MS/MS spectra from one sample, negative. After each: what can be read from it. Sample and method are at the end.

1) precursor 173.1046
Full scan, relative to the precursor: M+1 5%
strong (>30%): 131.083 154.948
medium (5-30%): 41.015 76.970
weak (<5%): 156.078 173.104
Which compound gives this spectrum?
[M-H]- of C6H14N4O2, probably Arginine, NC(N)=NCCCC(N)C(=O)O. Class: Carboxylic acids and derivatives. Eluted at 856 s. Energy setting: 77.
Structure candidates for C6H14N4O2 [M-H]-, most likely first: Arginine, NC(N)=NCCCC(N)C(=O)O 0.89; something else 0.11

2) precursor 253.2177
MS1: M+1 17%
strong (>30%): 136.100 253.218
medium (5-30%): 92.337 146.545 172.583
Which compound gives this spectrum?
Composition C16H29O2-; not identified further. A better scan would help confirm this. Much of the strong signal is not assigned to this ion. Eluted at 854 s. Energy setting: 77.

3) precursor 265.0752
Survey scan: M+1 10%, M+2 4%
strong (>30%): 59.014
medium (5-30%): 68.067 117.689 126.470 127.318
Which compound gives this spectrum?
Composition C10H17O6S-; not identified further. A better scan would help confirm this. Eluted at 859 s. Energy setting: 77.

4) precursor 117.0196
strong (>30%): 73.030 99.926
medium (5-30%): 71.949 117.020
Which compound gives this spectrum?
Composition C4H5O4-; not identified further. The spectrum may be mixed. Eluted at 859 s. Energy setting: 77.

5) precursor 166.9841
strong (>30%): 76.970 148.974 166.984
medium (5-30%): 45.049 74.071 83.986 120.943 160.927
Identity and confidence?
Likely inorganic or metal-containing ion. Eluted at 859 s. Energy setting: 77.

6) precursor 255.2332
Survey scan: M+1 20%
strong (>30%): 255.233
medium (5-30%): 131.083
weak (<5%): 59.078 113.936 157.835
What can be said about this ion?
Ion formula probably C16H31O2-. Eluted at 855 s. Energy setting: 77.

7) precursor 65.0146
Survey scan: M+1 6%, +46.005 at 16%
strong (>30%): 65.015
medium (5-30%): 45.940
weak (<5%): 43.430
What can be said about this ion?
Composition C3HN2-; not identified further. A better scan would help confirm this. Eluted at 859 s. Energy setting: 77.

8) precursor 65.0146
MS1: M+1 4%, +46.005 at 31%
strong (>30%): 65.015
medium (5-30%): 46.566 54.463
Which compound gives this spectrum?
Ion formula probably C3HN2-. A better scan would help confirm this. Eluted at 863 s. Energy setting: 77.

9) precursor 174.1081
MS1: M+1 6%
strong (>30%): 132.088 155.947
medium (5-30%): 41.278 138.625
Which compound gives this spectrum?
Ion formula probably C6H13N4O2-. What was isolated is the M+1 isotope of that ion. Eluted at 859 s. Energy setting: 77.

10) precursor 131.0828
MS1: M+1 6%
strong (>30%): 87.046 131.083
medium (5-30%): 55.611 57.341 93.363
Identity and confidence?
C5H11N2O2-; most likely C5H12N2O2 as [M-H]-. No structure assigned. A better scan would help confirm this. Eluted at 857 s. Energy setting: 77.

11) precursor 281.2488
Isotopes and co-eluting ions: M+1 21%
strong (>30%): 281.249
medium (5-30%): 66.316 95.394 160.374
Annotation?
Ion formula probably C18H33O2-. A better scan would help confirm this. Eluted at 854 s. Energy setting: 77.

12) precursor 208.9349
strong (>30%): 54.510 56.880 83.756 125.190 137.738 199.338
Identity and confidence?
Ion formula probably C2H6ClO5S2-. This ion alone may not settle the call. Much of the strong signal is not assigned to this ion. Eluted at 862 s. Energy setting: 77.

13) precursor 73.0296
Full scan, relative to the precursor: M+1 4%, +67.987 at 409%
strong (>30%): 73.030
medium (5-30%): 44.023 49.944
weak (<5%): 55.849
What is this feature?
Ion formula probably C3H5O2-. A better scan would help confirm this. Eluted at 862 s. Energy setting: 77.

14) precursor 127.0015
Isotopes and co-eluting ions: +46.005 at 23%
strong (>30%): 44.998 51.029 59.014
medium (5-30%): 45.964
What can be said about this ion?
Reads as salt cluster ion (C3H4O4Na-). Eluted at 855 s. Energy setting: 77.

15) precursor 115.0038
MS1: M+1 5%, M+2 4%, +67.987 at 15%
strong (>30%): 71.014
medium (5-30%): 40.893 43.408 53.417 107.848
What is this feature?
C4H3O4-; most likely C4H4O4 as [M-H]-. No structure assigned. A better scan would help confirm this. Eluted at 858 s. Energy setting: 77.
Structure candidates for C4H4O4 [M-H]-, most likely first: Fumaric acid, O=C(O)C=CC(=O)O 0.37; 2-methyl-3-oxooxirane-2-carboxylic acid, CC1(C(=O)O)OC1=O 0.05; 3-hydroxy-4-oxobut-2-enoic acid, O=CC(O)=CC(=O)O 0.05; something else 0.53

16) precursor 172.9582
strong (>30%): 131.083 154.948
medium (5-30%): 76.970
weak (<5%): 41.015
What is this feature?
Composition C2H5O5S2-; not identified further. A better scan would help confirm this. Much of the strong signal is not assigned to this ion. The spectrum may be mixed. Eluted at 857 s. Energy setting: 77.

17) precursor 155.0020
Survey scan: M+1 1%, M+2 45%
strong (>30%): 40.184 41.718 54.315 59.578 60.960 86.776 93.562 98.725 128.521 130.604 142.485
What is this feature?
Ion formula probably C3H7O5S-. A better scan would help confirm this. Much of the strong signal is not assigned to this ion. Eluted at 854 s. Energy setting: 77.

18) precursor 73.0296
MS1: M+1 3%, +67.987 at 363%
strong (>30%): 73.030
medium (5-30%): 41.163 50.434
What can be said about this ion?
Composition C3H5O2-; not identified further. A better scan would help confirm this. Eluted at 858 s. Energy setting: 77.

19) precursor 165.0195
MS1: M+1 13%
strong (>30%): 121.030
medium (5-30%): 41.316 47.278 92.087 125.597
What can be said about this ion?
C8H5O4-; most likely C8H6O4 as [M-H]-. No structure assigned. A better scan would help confirm this. Eluted at 862 s. Energy setting: 77.

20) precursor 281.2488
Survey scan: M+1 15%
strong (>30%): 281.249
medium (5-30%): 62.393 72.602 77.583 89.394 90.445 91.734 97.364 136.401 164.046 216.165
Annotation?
Composition C18H33O2-; not identified further. A better scan would help confirm this. Much of the strong signal is not assigned to this ion. Eluted at 862 s. Energy setting: 77.

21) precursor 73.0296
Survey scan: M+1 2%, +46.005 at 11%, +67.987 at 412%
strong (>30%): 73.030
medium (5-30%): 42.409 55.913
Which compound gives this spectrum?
Ion formula probably C3H5O2-. A better scan would help confirm this. Eluted at 855 s. Energy setting: 77.

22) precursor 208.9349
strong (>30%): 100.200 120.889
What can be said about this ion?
Ion formula probably C2H6ClO5S2-. This ion alone may not settle the call. Much of the strong signal is not assigned to this ion. Eluted at 858 s. Energy setting: 77.

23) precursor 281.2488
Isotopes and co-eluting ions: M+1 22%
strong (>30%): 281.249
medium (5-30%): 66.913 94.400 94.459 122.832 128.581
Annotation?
Ion formula probably C18H33O2-. A better scan would help confirm this. Eluted at 858 s. Energy setting: 77.

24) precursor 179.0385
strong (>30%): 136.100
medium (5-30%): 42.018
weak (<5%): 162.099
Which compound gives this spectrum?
Ion formula probably C6H11O4S-. This ion alone may not settle the call. Much of the strong signal is not assigned to this ion. The spectrum may be mixed. Eluted at 859 s. Energy setting: 77.

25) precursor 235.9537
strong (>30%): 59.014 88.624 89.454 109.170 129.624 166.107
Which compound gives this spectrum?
Likely inorganic or metal-containing ion. A better scan would help confirm this. Eluted at 862 s. Energy setting: 77.

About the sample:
Organism or sample type: Escherichia coli
Acquired on: Thermo Orbitrap Exploris 240
Strain: clinical isolate
Material: bacterial cell pellet
Time: 2 h
Treatment: untreated growth control
Project: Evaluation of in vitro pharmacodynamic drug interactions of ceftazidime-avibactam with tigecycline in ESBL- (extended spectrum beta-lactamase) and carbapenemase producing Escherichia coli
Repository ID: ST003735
